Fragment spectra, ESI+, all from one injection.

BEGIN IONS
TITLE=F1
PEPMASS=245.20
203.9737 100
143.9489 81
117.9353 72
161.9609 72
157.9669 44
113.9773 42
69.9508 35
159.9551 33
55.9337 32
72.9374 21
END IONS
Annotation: Likely inorganic or metal-containing ion. RT 128 s.

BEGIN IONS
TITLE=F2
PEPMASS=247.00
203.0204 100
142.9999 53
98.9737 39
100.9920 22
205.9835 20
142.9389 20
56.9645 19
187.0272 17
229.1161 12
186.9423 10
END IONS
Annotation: Likely inorganic or metal-containing ion. A better scan would help confirm this. RT 128 s.

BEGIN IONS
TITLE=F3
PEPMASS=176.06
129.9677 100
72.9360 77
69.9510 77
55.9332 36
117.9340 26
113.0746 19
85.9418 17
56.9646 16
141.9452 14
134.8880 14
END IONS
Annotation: Likely inorganic or metal-containing ion. A better scan would help confirm this. RT 129 s.

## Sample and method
Species: Mus musculus
Mass spectrometer: ABI Sciex 5600 TripleTOF
This injection: genotype: wild type; treatment: untreated control; material: serum; chromatography: Reversed phase; ACQUITY UPLC BEH C18 (100 x 2.1mm,1.7um)
Data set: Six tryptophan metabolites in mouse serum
